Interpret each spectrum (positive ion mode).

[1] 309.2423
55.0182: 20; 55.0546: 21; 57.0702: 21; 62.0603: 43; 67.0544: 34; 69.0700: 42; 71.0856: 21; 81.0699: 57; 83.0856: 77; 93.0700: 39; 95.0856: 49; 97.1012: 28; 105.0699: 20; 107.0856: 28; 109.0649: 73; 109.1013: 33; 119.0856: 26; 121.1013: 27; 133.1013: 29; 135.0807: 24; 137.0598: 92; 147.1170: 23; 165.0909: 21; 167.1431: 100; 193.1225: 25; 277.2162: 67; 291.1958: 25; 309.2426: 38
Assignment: C19H33O3+; most likely C19H32O3 as [M+H]+. No structure assigned. Confidence 0.80. RT = 6.8 min.
Peaks: 309.2426: C19H33O3+ (precursor); 277.2162: C18H29O2+ (loss of CH4O); 193.1225: C12H17O2+ (loss of C7H16O); 167.1431: C11H19O+ (loss of C8H14O2); 165.0909: C10H13O2+ (loss of C9H20O); 137.0598: C8H9O2+ (loss of C11H24O); 135.0807: C9H11O+ (loss of C10H22O2); 119.0856: C9H11+ (loss of C10H22O3); 109.1013: C8H13+; 109.0649: C7H9O+; 107.0856: C8H11+; 105.0699: C8H9+; 97.1012: C7H13+; 95.0856: C7H11+; 93.0700: C7H9+; 83.0856: C6H11+; 81.0699: C6H9+; 71.0856: C5H11+; 69.0700: C5H9+; 67.0544: C5H7+; 57.0702: C4H9+; 55.0546: C4H7+; 55.0182: C3H3O+

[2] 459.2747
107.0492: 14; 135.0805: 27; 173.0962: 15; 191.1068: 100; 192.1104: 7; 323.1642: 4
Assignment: Tentatively CCCCOCCOCC(O)COc1ccc(C(C)(C)c2ccc(OCC3CO3)cc2)cc1 (C27H38O6, [M+H]+). Likely class: Benzene and substituted derivatives. Confidence 0.69. RT = 6.7 min.
Peaks: 191.1068: C12H15O2+; 173.0962: C12H13O+; 135.0805: C9H11O+; 107.0492: C7H7O+
Candidates for C27H38O6 [M+H]+, with the chance of each: CCCCOCCOCC(O)COc1ccc(C(C)(C)c2ccc(OCC3CO3)cc2)cc1 (69%); not listed (31%)

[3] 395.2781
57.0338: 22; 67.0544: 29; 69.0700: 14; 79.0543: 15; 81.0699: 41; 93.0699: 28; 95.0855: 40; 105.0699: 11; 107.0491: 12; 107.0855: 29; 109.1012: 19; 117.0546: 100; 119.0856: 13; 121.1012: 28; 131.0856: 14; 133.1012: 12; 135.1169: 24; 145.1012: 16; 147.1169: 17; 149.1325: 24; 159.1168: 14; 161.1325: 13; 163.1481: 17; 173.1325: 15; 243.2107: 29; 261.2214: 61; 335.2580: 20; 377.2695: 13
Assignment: C23H39O5+; most likely C23H38O5 as [M+H]+. No structure assigned. Likely class: Glycerolipids. Confidence 0.93. RT = 6.7 min.
Peaks: 377.2695: C23H37O4+ (loss of H2O); 335.2580: C21H35O3+ (loss of C2H4O2); 261.2214: C18H29O+ (loss of C5H10O4); 243.2107: C18H27+ (loss of C5H12O5); 173.1325: C13H17+; 163.1481: C12H19+; 161.1325: C12H17+; 159.1168: C12H15+; 149.1325: C11H17+; 145.1012: C11H13+; 131.0856: C10H11+; 119.0856: C9H11+; 117.0546: C5H9O3+; 109.1012: C8H13+; 107.0855: C8H11+; 107.0491: C7H7O+; 105.0699: C8H9+; 95.0855: C7H11+; 93.0699: C7H9+; 81.0699: C6H9+; 79.0543: C6H7+; 69.0700: C5H9+; 67.0544: C5H7+; 57.0338: C3H5O+

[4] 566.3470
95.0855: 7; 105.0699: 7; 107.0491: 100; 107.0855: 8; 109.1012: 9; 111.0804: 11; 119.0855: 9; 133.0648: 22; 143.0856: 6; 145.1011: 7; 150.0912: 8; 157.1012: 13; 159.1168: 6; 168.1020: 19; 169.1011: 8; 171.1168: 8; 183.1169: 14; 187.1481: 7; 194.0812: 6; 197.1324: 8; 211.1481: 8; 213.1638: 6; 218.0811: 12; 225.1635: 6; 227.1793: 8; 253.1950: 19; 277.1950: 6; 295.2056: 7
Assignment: Ion formula probably C34H48NO6+. Confidence 0.56. RT = 6.8 min.
Peaks: 295.2056: C21H27O+; 277.1950: C21H25+; 253.1950: C19H25+; 227.1793: C17H23+; 225.1635: C17H21+; 218.0811: C12H12NO3+; 213.1638: C16H21+; 211.1481: C16H19+; 197.1324: C15H17+; 194.0812: C10H12NO3+; 187.1481: C14H19+; 183.1169: C14H15+; 171.1168: C13H15+; 169.1011: C13H13+; 168.1020: C9H14NO2+; 159.1168: C12H15+; 157.1012: C12H13+; 150.0912: C9H12NO+; 145.1011: C11H13+; 143.0856: C11H11+; 133.0648: C9H9O+; 119.0855: C9H11+; 111.0804: C7H11O+; 109.1012: C8H13+; 107.0855: C8H11+; 107.0491: C7H7O+; 105.0699: C8H9+; 95.0855: C7H11+

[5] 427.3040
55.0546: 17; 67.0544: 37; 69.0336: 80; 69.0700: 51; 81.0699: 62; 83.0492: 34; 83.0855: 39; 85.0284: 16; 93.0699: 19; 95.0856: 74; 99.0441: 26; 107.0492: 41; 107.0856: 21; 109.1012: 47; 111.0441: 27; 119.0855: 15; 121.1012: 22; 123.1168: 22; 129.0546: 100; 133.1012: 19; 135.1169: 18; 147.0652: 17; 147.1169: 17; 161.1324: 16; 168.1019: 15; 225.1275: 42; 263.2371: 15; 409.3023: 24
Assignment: C24H43O6+; most likely C24H42O6 as [M+H]+. No structure assigned. Likely class: Fatty Acyls. Confidence 0.85. RT = 6.8 min.
Peaks: 263.2371: C18H31O+ (loss of C6H12O5); 225.1275: C16H17O+; 161.1324: C12H17+; 147.0652: C6H11O4+; 129.0546: C6H9O3+; 123.1168: C9H15+; 119.0855: C9H11+; 111.0441: C6H7O2+; 109.1012: C8H13+; 107.0856: C8H11+; 107.0492: C7H7O+; 99.0441: C5H7O2+; 95.0856: C7H11+; 93.0699: C7H9+; 85.0284: C4H5O2+; 83.0855: C6H11+; 83.0492: C5H7O+; 81.0699: C6H9+; 69.0700: C5H9+; 69.0336: C4H5O+; 67.0544: C5H7+; 55.0546: C4H7+
Candidates for C24H42O6 [M+H]+, with the chance of each: CCCCCC=CCC=CCCCCCCCC(=O)OCC(O)C1OCC(O)C1O (19%); CCCCCC=CCC=CCCCCCCCC(=O)OC(CO)C1OCC(O)C1O (4%); CCCCCCC(O)CC=CCCCCCCCC(=O)OC1COC2C(O)COC12 (4%); not listed (73%)

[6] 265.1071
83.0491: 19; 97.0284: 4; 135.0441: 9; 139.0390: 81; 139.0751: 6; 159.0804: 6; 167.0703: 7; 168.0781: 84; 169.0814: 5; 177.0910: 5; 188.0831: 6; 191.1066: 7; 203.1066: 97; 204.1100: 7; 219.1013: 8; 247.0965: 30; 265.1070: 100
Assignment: Tentatively COc1cc(C(C)C2OC(=O)C=C2C)oc(=O)c1C or a related isomer (C14H16O5, [M+H]+). Confidence 0.51. RT = 6.8 min.
Peaks: 265.1070: C14H17O5+ (precursor); 247.0965: C14H15O4+ (loss of H2O); 219.1013: C13H15O3+ (loss of CH2O2); 203.1066: C13H15O2+ (loss of CH2O3); 191.1066: C12H15O2+ (loss of C2H2O3); 177.0910: C11H13O2+ (loss of C3H4O3); 168.0781: C9H12O3+•; 167.0703: C9H11O3+ (loss of C5H6O2); 159.0804: C11H11O+ (loss of C3H6O4); 139.0751: C8H11O2+ (loss of C6H6O3); 139.0390: C7H7O3+ (loss of C7H10O2); 135.0441: C8H7O2+ (loss of C6H10O3); 97.0284: C5H5O2+ (loss of C9H12O3); 83.0491: C5H7O+ (loss of C9H10O4)
Candidates for C14H16O5 [M+H]+, with the chance of each: COc1cc(C(C)C2OC(=O)C=C2C)oc(=O)c1C (31%); not listed (69%)

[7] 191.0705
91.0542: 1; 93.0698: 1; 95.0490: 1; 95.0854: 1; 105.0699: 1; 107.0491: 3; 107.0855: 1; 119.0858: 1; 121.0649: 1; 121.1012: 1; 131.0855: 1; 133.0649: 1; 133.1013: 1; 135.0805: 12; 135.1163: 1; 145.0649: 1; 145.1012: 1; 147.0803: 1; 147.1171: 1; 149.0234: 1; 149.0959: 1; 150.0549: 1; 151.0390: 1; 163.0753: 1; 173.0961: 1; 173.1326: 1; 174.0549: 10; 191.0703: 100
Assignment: Probably not a sample metabolite as such: calcium adduct ion, CaC5H15N2O3+. Confidence 0.74. RT = 6.7 min

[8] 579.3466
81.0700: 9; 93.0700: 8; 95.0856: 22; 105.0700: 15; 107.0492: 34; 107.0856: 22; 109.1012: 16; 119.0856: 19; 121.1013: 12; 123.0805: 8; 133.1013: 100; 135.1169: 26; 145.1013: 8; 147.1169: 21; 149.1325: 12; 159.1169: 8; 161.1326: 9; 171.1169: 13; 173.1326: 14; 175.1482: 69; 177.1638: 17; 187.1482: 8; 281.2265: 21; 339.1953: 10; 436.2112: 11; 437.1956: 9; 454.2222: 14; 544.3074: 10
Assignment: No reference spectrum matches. Ranked ion formulas (unconfirmed): C39H47O4+ (score 0.63, explains 89%). Assuming C39H47O4+: main product ions: 339.1953 C22H27O3+, 281.2265 C21H29+, 187.1482 C14H19+, 177.1638 C13H21+, 175.1482 C13H19+, 173.1326 C13H17+, 171.1169 C13H15+, 161.1326 C12H17+, 159.1169 C12H15+, 149.1325 C11H17+, 145.1013 C11H13+, 123.0805 C8H11O+, 119.0856 C9H11+, 109.1012 C8H13+, 107.0856 C8H11+, 107.0492 C7H7O+, 105.0700 C8H9+, 95.0856 C7H11+, 93.0700 C7H9+, 81.0700 C6H9+. RT = 6.7 min

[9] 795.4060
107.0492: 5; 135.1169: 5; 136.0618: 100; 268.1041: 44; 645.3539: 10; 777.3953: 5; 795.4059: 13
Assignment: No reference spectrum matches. No confident formula. Small ions: 136.0618 C5H6N5+, 107.0492 C7H7O+. Commonly read as 136.0618 (protonated adenine), though other structures fit. RT = 6.8 min

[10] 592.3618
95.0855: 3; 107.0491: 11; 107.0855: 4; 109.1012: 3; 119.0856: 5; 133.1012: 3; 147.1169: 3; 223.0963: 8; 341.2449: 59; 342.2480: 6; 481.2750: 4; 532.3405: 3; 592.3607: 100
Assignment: Ion formula probably C34H51NNaO6+. This ion alone may not settle the call. Confidence 0.62. RT = 6.8 min.
Peaks: 592.3607: C34H51NNaO6+ (precursor); 532.3405: C32H47NNaO4+ (loss of C2H4O2); 341.2449: C21H34NaO2+; 223.0963: C12H15O4+; 119.0856: C9H11+; 109.1012: C8H13+; 107.0855: C8H11+; 107.0491: C7H7O+; 95.0855: C7H11+

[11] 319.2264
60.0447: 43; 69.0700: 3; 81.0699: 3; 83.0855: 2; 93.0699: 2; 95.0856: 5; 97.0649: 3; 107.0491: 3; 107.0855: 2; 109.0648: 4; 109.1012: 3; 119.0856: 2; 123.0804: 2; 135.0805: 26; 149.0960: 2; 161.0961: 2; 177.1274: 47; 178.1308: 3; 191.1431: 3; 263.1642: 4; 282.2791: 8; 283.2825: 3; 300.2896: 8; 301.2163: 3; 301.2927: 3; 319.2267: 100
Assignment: C20H31O3+; most likely C20H30O3 as [M+H]+. No structure assigned. Confidence 0.74. RT = 6.9 min.
Peaks: 319.2267: C20H31O3+ (precursor); 301.2163: C20H29O2+ (loss of H2O); 263.1642: C16H23O3+ (loss of C4H8); 191.1431: C13H19O+ (loss of C7H12O2); 177.1274: C12H17O+ (loss of C8H14O2); 161.0961: C11H13O+ (loss of C9H18O2); 149.0960: C10H13O+ (loss of C10H18O2); 135.0805: C9H11O+ (loss of C11H20O2); 123.0804: C8H11O+ (loss of C12H20O2); 119.0856: C9H11+; 109.1012: C8H13+; 109.0648: C7H9O+; 107.0855: C8H11+; 107.0491: C7H7O+; 97.0649: C6H9O+; 95.0856: C7H11+; 93.0699: C7H9+; 83.0855: C6H11+; 81.0699: C6H9+; 69.0700: C5H9+

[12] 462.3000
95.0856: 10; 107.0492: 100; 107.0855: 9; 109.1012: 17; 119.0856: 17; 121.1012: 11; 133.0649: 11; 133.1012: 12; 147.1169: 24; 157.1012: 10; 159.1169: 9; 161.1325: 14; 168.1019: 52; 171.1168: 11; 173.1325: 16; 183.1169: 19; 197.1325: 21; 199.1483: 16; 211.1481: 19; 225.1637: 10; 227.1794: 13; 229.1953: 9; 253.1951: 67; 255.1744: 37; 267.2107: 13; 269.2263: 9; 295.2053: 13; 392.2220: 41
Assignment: Ion formula probably C30H40NO3+. This scan alone may not settle the call. Confidence 0.77. RT = 6.8 min.
Peaks: 392.2220: C25H30NO3+ (loss of C5H10); 295.2053: C21H27O+ (loss of C9H13NO2); 269.2263: C20H29+ (loss of C10H11NO3); 267.2107: C20H27+ (loss of C10H13NO3); 255.1744: C18H23O+; 253.1951: C19H25+; 229.1953: C17H25+; 227.1794: C17H23+; 225.1637: C17H21+; 211.1481: C16H19+; 199.1483: C15H19+; 197.1325: C15H17+; 183.1169: C14H15+; 173.1325: C13H17+; 171.1168: C13H15+; 168.1019: C9H14NO2+; 161.1325: C12H17+; 159.1169: C12H15+; 157.1012: C12H13+; 133.0649: C9H9O+; 119.0856: C9H11+; 109.1012: C8H13+; 107.0855: C8H11+; 107.0492: C7H7O+; 95.0856: C7H11+

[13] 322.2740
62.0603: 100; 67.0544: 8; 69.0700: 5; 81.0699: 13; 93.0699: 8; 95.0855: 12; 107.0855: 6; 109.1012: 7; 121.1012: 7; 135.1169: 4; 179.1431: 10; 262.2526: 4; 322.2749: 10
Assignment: A weak lead: NAE 18:3, C20H35NO2, [M+H]+. Confidence 0.97. RT = 6.7 min.
Peaks: 322.2749: C20H36NO2+ (precursor); 262.2526: C18H32N+ (loss of C2H4O2); 179.1431: C12H19O+ (loss of C8H17NO); 109.1012: C8H13+; 107.0855: C8H11+; 95.0855: C7H11+; 93.0699: C7H9+; 81.0699: C6H9+; 69.0700: C5H9+; 67.0544: C5H7+; 62.0603: C2H8NO+

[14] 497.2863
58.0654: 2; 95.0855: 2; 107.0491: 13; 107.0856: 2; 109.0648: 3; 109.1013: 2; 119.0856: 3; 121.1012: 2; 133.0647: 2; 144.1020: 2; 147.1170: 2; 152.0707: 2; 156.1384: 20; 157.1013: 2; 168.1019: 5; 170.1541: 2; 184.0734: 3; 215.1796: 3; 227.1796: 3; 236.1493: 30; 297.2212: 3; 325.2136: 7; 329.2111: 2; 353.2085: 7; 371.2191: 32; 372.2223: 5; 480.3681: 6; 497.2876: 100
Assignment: Ion formula probably C28H42NaO6+. This scan alone may not settle the call. RT = 6.8 min

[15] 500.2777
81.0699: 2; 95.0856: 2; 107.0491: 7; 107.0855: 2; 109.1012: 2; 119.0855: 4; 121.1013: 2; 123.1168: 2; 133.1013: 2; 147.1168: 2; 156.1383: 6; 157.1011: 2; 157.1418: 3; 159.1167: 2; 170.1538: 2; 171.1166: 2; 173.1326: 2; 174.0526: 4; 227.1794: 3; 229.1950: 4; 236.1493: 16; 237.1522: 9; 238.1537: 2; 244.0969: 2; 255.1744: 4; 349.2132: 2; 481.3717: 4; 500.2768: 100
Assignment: Ion formula probably C32H38NO4+. This ion alone may not settle the call. Confidence 0.66. RT = 6.8 min.
Peaks: 500.2768: C32H38NO4+ (precursor); 255.1744: C18H23O+; 244.0969: C14H14NO3+; 237.1522: C17H19N+•; 229.1950: C17H25+; 227.1794: C17H23+; 173.1326: C13H17+; 171.1166: C13H15+; 170.1538: C10H20NO+; 159.1167: C12H15+; 157.1011: C12H13+; 156.1383: C9H18NO+; 123.1168: C9H15+; 119.0855: C9H11+; 109.1012: C8H13+; 107.0855: C8H11+; 107.0491: C7H7O+; 95.0856: C7H11+; 81.0699: C6H9+

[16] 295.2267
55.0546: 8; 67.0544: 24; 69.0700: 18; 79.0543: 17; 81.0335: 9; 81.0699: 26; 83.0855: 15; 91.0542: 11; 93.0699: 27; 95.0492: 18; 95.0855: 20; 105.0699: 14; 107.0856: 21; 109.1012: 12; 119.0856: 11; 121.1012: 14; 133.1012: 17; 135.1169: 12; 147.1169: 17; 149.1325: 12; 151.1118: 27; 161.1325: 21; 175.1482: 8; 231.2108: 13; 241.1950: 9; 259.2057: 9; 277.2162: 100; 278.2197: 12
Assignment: A weak lead: FA 18:3;O, C18H30O3, [M+H]+. Confidence 0.56. RT = 6.8 min.
Peaks: 277.2162: C18H29O2+ (loss of H2O); 259.2057: C18H27O+ (loss of 2 H2O); 241.1950: C18H25+ (loss of 3 H2O); 231.2108: C17H27+ (loss of CH2O2 + H2O); 175.1482: C13H19+ (loss of C5H12O3); 161.1325: C12H17+ (loss of C6H14O3); 151.1118: C10H15O+ (loss of C8H16O2); 149.1325: C11H17+ (loss of C7H14O3); 119.0856: C9H11+ (loss of C9H20O3); 109.1012: C8H13+ (loss of C10H18O3); 107.0856: C8H11+ (loss of C10H20O3); 105.0699: C8H9+ (loss of C10H22O3); 95.0855: C7H11+; 95.0492: C6H7O+; 93.0699: C7H9+; 91.0542: C7H7+; 83.0855: C6H11+; 81.0699: C6H9+; 81.0335: C5H5O+; 79.0543: C6H7+; 69.0700: C5H9+; 67.0544: C5H7+; 55.0546: C4H7+

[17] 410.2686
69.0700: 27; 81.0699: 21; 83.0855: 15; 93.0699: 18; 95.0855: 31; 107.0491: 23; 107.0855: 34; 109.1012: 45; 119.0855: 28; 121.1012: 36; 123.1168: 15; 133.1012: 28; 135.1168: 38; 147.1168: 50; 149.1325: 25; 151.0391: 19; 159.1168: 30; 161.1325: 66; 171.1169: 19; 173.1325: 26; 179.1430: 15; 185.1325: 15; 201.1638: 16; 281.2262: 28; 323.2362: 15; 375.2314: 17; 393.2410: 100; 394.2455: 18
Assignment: Ion formula probably C26H36NO3+. Confidence 0.63. RT = 6.9 min.
Peaks: 375.2314: C26H31O2+ (loss of H2O + NH3); 323.2362: C23H31O+ (loss of C3H5NO2); 281.2262: C21H29+ (loss of C5H7NO3); 201.1638: C15H21+; 185.1325: C14H17+; 179.1430: C12H19O+; 173.1325: C13H17+; 171.1169: C13H15+; 161.1325: C12H17+; 159.1168: C12H15+; 151.0391: C8H7O3+; 149.1325: C11H17+; 123.1168: C9H15+; 119.0855: C9H11+; 109.1012: C8H13+; 107.0855: C8H11+; 107.0491: C7H7O+; 95.0855: C7H11+; 93.0699: C7H9+; 83.0855: C6H11+; 81.0699: C6H9+; 69.0700: C5H9+

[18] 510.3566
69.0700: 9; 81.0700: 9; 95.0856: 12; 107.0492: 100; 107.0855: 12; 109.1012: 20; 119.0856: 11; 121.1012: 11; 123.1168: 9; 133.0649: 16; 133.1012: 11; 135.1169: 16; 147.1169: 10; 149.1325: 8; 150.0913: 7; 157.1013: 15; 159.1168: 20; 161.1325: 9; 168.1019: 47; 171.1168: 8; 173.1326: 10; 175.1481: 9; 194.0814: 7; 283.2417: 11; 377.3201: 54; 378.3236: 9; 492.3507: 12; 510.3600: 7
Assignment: Ion formula probably C32H48NO4+. Confidence 0.78. RT = 6.8 min.
Peaks: 510.3600: C32H48NO4+ (precursor); 377.3201: C28H41+ (loss of C4H7NO4); 283.2417: C21H31+; 194.0814: C10H12NO3+; 175.1481: C13H19+; 173.1326: C13H17+; 171.1168: C13H15+; 168.1019: C9H14NO2+; 161.1325: C12H17+; 159.1168: C12H15+; 157.1013: C12H13+; 150.0913: C9H12NO+; 149.1325: C11H17+; 133.0649: C9H9O+; 123.1168: C9H15+; 119.0856: C9H11+; 109.1012: C8H13+; 107.0855: C8H11+; 107.0492: C7H7O+; 95.0856: C7H11+; 81.0700: C6H9+; 69.0700: C5H9+

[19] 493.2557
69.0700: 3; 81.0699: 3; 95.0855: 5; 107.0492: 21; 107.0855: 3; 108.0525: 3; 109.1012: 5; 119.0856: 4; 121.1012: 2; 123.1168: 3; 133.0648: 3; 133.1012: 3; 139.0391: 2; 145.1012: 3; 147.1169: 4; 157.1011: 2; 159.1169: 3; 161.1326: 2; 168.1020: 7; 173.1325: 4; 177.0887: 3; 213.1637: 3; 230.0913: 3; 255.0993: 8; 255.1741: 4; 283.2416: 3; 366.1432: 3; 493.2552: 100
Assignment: C28H38NaO6+; most likely C28H38O6 as [M+Na]+. No structure assigned. Confidence 0.78. RT = 6.8 min.
Peaks: 493.2552: C28H38NaO6+ (precursor); 366.1432: C20H23NaO5+•; 283.2416: C21H31+; 255.1741: C18H23O+; 255.0993: C14H16NaO3+; 230.0913: C12H15NaO3+•; 213.1637: C16H21+; 177.0887: C9H14NaO2+; 173.1325: C13H17+; 161.1326: C12H17+; 159.1169: C12H15+; 157.1011: C12H13+; 145.1012: C11H13+; 139.0391: C7H7O3+; 133.0648: C9H9O+; 123.1168: C9H15+; 119.0856: C9H11+; 109.1012: C8H13+; 107.0855: C8H11+; 107.0492: C7H7O+; 95.0855: C7H11+; 81.0699: C6H9+; 69.0700: C5H9+

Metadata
Sample origin: Alternaria
Mass spectrometer: Q Exactive
Time: 3 weeks
Extract: ethyl acetate
Method: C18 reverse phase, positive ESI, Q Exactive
Material: fungal culture extract
Project: Chemical and Genetic Fungal Diversity
Accession: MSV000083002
